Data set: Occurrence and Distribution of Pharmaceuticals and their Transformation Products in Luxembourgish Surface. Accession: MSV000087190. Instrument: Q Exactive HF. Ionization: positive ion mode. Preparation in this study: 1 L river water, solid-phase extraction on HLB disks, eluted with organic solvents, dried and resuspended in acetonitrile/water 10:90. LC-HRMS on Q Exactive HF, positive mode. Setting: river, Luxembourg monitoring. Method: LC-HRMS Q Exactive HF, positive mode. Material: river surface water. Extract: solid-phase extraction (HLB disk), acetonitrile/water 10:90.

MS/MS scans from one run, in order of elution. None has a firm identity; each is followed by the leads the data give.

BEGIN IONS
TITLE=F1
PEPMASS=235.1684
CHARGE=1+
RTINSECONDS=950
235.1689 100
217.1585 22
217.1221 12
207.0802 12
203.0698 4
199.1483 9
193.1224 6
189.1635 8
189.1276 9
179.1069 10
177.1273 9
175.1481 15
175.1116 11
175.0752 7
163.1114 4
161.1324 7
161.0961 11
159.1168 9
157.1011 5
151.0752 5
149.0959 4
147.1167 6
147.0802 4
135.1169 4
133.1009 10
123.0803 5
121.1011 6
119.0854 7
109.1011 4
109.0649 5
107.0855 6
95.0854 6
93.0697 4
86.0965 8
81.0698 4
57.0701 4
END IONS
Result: Neutral losses: H2O to 217.1585, 2 H2O to 199.1483, C4H8 to 179.1069, C2H4O2 to 175.1481. By mass alone: 161.1324 C12H17+, 159.1168 C12H15+, 147.1167 C11H15+, 135.1169 C10H15+, 133.1009 C10H13+, 121.1011 C9H13+, 119.0854 C9H11+, 109.1011 C8H13+, 107.0855 C8H11+, 95.0854 C7H11+, 93.0697 C7H9+, 86.0965 C5H12N+, 81.0698 C6H9+, 57.0701 C4H9+. Often a marker: 86.0965 (leucine or isoleucine immonium); isomers are possible. No formula scored well. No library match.

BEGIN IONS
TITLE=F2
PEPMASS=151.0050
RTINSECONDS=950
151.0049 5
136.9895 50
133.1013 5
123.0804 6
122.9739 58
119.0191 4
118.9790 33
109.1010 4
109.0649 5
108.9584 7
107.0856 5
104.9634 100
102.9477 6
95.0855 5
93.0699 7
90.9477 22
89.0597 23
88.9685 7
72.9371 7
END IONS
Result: Reads as inorganic or metal-containing ion. Estimated probability 0.80.

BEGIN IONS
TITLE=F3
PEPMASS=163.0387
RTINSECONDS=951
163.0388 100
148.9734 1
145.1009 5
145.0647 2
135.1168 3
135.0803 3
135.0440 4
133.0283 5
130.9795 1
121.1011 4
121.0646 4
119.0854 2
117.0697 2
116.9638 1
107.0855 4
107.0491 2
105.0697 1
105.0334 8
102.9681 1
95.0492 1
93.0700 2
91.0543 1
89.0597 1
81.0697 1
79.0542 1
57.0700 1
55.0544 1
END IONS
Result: Ion formula C9H7O3+; adduct and structure open.

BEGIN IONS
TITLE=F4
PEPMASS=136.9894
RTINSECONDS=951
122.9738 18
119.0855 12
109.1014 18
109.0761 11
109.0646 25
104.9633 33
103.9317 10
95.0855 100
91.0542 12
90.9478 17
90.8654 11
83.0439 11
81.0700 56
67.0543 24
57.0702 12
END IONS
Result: Likely iron adduct ion: FeC2H9O3+. This scan alone may not settle the call. Estimated probability 0.95.

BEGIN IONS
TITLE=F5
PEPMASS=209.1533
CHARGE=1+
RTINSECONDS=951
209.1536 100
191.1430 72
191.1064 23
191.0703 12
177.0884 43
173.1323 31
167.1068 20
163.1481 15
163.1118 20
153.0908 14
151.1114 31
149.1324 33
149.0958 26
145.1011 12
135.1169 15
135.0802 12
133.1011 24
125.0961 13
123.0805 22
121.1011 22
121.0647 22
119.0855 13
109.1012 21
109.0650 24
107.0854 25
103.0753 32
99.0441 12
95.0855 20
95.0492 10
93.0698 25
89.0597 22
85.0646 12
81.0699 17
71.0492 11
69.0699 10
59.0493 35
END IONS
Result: C13H21O2+; most likely C13H20O2 as [M+H]+. No structure assigned. Estimated probability 0.72.
Ranked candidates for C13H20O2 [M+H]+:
CC(=O)C=CC12OC1(C)CCCC2(C)C (0.06)
hydroxy-beta-ionone, CC(=O)C=CC1=C(C)CC(O)CC1(C)C (0.04)
something else (0.90)
Peak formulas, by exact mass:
59.0493 C3H7O+ (loss of C10H14O)
69.0699 C5H9+ (loss of C8H12O2)
71.0492 C4H7O+ (loss of C9H14O)
81.0699 C6H9+ (loss of C7H12O2)
85.0646 C5H9O+ (loss of C8H12O)
93.0698 C7H9+ (loss of C6H12O2)
95.0492 C6H7O+ (loss of C7H14O)
95.0855 C7H11+ (loss of C6H10O2)
99.0441 C5H7O2+ (loss of C8H14)
103.0753 C5H11O2+ (loss of C8H10)
107.0854 C8H11+ (loss of C5H10O2)
109.0650 C7H9O+ (loss of C6H12O)
109.1012 C8H13+ (loss of C5H8O2)
119.0855 C9H11+ (loss of C4H10O2)
121.0647 C8H9O+ (loss of C5H12O)
121.1011 C9H13+ (loss of C4H8O2)
123.0805 C8H11O+ (loss of C5H10O)
125.0961 C8H13O+ (loss of C5H8O)
133.1011 C10H13+ (loss of C3H8O2)
135.0802 C9H11O+ (loss of C4H10O)
135.1169 C10H15+ (loss of C3H6O2)
145.1011 C11H13+ (loss of C2H8O2)
149.0958 C10H13O+ (loss of C3H8O)
149.1324 C11H17+ (loss of C2H4O2)
151.1114 C10H15O+ (loss of C3H6O)
153.0908 C9H13O2+ (loss of C4H8)
163.1118 C11H15O+ (loss of C2H6O)
163.1481 C12H19+ (loss of CH2O2)
167.1068 C10H15O2+ (loss of C3H6)
173.1323 C13H17+ (loss of 2 H2O)
191.1430 C13H19O+ (loss of H2O)
209.1536 precursor

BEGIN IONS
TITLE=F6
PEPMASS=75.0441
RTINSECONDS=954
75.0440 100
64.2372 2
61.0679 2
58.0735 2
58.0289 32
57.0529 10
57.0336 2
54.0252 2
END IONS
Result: C3H7O2+; most likely C3H6O2 as [M+H]+. No structure assigned.

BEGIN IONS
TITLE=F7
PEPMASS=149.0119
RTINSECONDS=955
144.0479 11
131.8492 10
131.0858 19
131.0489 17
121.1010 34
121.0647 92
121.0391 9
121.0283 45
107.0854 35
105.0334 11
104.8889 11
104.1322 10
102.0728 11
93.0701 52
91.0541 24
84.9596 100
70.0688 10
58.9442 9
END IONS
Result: No formula scored well. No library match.

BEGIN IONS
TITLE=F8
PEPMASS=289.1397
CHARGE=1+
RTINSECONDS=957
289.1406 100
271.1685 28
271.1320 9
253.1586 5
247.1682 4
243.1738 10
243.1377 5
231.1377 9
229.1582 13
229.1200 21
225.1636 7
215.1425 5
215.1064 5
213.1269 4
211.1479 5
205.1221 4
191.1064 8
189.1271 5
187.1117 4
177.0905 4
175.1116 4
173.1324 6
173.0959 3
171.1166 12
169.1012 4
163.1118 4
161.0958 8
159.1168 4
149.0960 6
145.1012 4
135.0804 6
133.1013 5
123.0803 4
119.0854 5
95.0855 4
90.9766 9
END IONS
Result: Best ion formula, uncertain: C15H22NaO4+. This scan alone may not settle the call. Estimated probability 0.75.
Peak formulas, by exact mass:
95.0855 C7H11+ (loss of C8H11NaO4)
119.0854 C9H11+ (loss of C6H11NaO4)
123.0803 C8H11O+ (loss of C7H11NaO3)
133.1013 C10H13+ (loss of C5H9NaO4)
135.0804 C9H11O+ (loss of C6H11NaO3)
145.1012 C11H13+ (loss of C4H9NaO4)
149.0960 C10H13O+ (loss of C5H9NaO3)
159.1168 C12H15+ (loss of C3H7NaO4)
161.0958 C11H13O+ (loss of C4H9NaO3)
163.1118 C11H15O+ (loss of C4H7NaO3)
169.1012 C13H13+ (loss of C2H9NaO4)
171.1166 C13H15+ (loss of C2H7NaO4)
173.0959 C12H13O+ (loss of C3H9NaO3)
173.1324 C13H17+ (loss of C2H5NaO4)
175.1116 C12H15O+ (loss of C3H7NaO3)
177.0905 C11H13O2+ (loss of C4H9NaO2)
187.1117 C13H15O+ (loss of C2H7NaO3)
189.1271 C13H17O+ (loss of C2H5NaO3)
191.1064 C12H15O2+ (loss of C3H7NaO2)
205.1221 C13H17O2+ (loss of C2H5NaO2)
213.1269 C15H17O+ (loss of H5NaO3)
215.1064 C14H15O2+ (loss of CH7NaO2)
215.1425 C15H19O+ (loss of H3NaO3)
229.1200 C13H18NaO2+ (loss of C2H4O2)
231.1377 C15H19O2+ (loss of H3NaO2)
271.1320 C15H20NaO3+ (loss of H2O)
289.1406 precursor

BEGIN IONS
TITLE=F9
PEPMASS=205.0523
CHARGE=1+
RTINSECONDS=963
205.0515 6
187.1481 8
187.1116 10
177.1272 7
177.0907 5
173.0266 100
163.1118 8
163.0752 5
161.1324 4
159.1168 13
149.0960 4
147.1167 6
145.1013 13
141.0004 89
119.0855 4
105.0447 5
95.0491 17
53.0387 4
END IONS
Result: Neutral losses: CH4O to 173.0266. By mass alone: 105.0447 C6H5N2+. Candidate ion formulas, none certain: C8H13O4S+, score 0.11. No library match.

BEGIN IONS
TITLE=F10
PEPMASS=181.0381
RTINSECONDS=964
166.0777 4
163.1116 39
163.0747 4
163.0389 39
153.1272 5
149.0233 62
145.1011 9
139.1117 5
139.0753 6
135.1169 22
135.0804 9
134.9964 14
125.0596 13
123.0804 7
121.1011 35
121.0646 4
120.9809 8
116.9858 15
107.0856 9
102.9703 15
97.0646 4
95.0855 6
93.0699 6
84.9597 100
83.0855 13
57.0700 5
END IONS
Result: Likely calcium adduct ion: CaC4H13O5+. Estimated probability 0.87.

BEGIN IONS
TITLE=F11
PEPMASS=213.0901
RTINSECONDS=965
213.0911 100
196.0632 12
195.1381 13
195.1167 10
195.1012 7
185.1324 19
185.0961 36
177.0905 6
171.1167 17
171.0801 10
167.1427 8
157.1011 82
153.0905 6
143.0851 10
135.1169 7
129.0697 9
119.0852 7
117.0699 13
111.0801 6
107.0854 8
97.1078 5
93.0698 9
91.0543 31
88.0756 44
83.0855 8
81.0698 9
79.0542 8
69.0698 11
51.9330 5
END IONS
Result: C14H13O2+; most likely C14H12O2 as [M+H]+. No structure assigned. Estimated probability 0.74.
Peak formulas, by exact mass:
79.0542 C6H7+ (loss of C8H6O2)
81.0698 C6H9+ (loss of C8H4O2)
91.0543 C7H7+ (loss of C7H6O2)
93.0698 C7H9+ (loss of C7H4O2)
117.0699 C9H9+ (loss of C5H4O2)
129.0697 C10H9+ (loss of C4H4O2)
143.0851 C11H11+ (loss of C3H2O2)
157.1011 C12H13+ (loss of C2O2)
171.0801 C12H11O+ (loss of C2H2O)
185.0961 C13H13O+ (loss of CO)
213.0911 precursor

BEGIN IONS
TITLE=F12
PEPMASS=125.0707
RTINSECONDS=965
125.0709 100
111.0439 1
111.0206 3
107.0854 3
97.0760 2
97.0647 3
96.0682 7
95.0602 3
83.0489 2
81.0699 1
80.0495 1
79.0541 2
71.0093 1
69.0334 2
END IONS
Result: C6H9N2O+; most likely C6H8N2O as [M+H]+. No structure assigned. Estimated probability 0.84.
Ranked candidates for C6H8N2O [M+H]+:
Cn1cnc(CC=O)c1 (0.23)
2-(3-methylimidazol-4-yl)acetaldehyde, Cn1cncc1CC=O (0.07)
something else (0.70)
Peak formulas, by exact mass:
69.0334 C4H5O+ (loss of C2H4N2)
80.0495 C5H6N+ (loss of CH3NO)
83.0489 C5H7O+ (loss of CH2N2)
95.0602 C5H7N2+ (loss of CH2O)
97.0760 C5H9N2+ (loss of CO)
125.0709 precursor

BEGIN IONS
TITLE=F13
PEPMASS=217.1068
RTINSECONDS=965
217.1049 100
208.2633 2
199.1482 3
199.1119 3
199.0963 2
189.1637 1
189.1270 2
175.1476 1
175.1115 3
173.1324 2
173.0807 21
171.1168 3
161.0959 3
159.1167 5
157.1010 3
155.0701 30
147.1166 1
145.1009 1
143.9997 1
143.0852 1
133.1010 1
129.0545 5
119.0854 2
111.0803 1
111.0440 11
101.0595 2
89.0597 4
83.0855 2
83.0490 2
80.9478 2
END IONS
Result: Candidate ion formulas, none certain: C10H17O5+, score 0.80. If right, neutral C10H16O5, [M+H]+. If C10H17O5+: fragments: 199.0963 C10H15O4+, 173.0807 C8H13O4+, 155.0701 C8H11O3+, 129.0545 C6H9O3+, 119.0854 C9H11+, 111.0803 C7H11O+, 111.0440 C6H7O2+, 101.0595 C5H9O2+, 89.0597 C4H9O2+, 83.0855 C6H11+, 83.0490 C5H7O+. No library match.

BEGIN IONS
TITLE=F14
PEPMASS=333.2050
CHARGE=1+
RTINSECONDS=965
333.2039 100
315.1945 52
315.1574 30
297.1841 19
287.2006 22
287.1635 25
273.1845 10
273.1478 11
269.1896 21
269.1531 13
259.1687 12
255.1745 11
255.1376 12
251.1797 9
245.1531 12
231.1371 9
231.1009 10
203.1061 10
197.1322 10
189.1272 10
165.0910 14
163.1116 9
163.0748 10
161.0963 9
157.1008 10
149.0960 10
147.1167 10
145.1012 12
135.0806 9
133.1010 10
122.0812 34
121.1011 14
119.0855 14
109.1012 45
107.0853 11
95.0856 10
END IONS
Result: C20H29O4+; most likely C20H28O4 as [M+H]+. No structure assigned. Estimated probability 0.84.
Ranked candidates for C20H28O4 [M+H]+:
CC(C)(O)c1ccc2c(c1)C(O)CC1C(C)(C(=O)O)CCCC21C (0.29)
something else (0.71)
Peak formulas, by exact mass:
95.0856 C7H11+
107.0853 C8H11+
109.1012 C8H13+
119.0855 C9H11+
121.1011 C9H13+
133.1010 C10H13+
135.0806 C9H11O+ (loss of C11H18O3)
145.1012 C11H13+ (loss of C9H16O4)
147.1167 C11H15+ (loss of C9H14O4)
149.0960 C10H13O+ (loss of C10H16O3)
157.1008 C12H13+ (loss of C8H16O4)
161.0963 C11H13O+ (loss of C9H16O3)
163.0748 C10H11O2+ (loss of C10H18O2)
163.1116 C11H15O+ (loss of C9H14O3)
165.0910 C10H13O2+ (loss of C10H16O2)
189.1272 C13H17O+ (loss of C7H12O3)
197.1322 C15H17+ (loss of C5H12O4)
203.1061 C13H15O2+ (loss of C7H14O2)
231.1009 C14H15O3+ (loss of C6H14O)
231.1371 C15H19O2+ (loss of C5H10O2)
245.1531 C16H21O2+ (loss of C4H8O2)
251.1797 C19H23+ (loss of CH6O4)
255.1376 C17H19O2+ (loss of C3H10O2)
255.1745 C18H23O+ (loss of C2H6O3)
259.1687 C17H23O2+ (loss of C3H6O2)
269.1531 C18H21O2+ (loss of C2H8O2)
269.1896 C19H25O+ (loss of CH2O2 + H2O)
273.1478 C17H21O3+ (loss of C3H8O)
273.1845 C18H25O2+ (loss of C2H4O2)
287.1635 C18H23O3+ (loss of C2H6O)
287.2006 C19H27O2+ (loss of CH2O2)
297.1841 C20H25O2+ (loss of 2 H2O)
315.1945 C20H27O3+ (loss of H2O)
333.2039 precursor

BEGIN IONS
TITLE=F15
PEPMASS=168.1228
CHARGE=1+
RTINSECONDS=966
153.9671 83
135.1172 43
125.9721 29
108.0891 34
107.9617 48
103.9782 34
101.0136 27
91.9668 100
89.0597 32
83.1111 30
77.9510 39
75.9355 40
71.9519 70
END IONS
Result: Best ion formula, uncertain: C6H18NO4+. This ion alone may not settle the call.

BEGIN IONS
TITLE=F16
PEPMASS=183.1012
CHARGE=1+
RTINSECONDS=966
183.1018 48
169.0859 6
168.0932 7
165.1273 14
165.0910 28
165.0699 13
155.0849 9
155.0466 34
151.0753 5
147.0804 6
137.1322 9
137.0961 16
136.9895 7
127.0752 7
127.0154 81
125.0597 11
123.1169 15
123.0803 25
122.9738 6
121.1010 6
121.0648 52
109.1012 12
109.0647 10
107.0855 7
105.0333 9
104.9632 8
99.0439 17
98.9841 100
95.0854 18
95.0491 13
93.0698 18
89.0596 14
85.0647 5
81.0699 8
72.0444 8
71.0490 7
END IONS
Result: C10H15O3+; most likely C10H14O3 as [M+H]+. No structure assigned. Estimated probability 0.81.
Peak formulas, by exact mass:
71.0490 C4H7O+ (loss of C6H8O2)
81.0699 C6H9+ (loss of C4H6O3)
85.0647 C5H9O+ (loss of C5H6O2)
89.0596 C4H9O2+ (loss of C6H6O)
93.0698 C7H9+ (loss of C3H6O3)
95.0491 C6H7O+ (loss of C4H8O2)
95.0854 C7H11+ (loss of C3H4O3)
99.0439 C5H7O2+ (loss of C5H8O)
105.0333 C7H5O+ (loss of C3H10O2)
107.0855 C8H11+ (loss of C2H4O3)
109.0647 C7H9O+ (loss of C3H6O2)
109.1012 C8H13+ (loss of C2H2O3)
121.0648 C8H9O+ (loss of C2H6O2)
121.1010 C9H13+ (loss of CH2O3)
123.0803 C8H11O+ (loss of C2H4O2)
125.0597 C7H9O2+ (loss of C3H6O)
127.0752 C7H11O2+ (loss of C3H4O)
137.0961 C9H13O+ (loss of CH2O2)
147.0804 C10H11O+ (loss of 2 H2O)
151.0753 C9H11O2+ (loss of CH4O)
165.0910 C10H13O2+ (loss of H2O)
169.0859 C9H13O3+ (loss of CH2)
183.1018 precursor
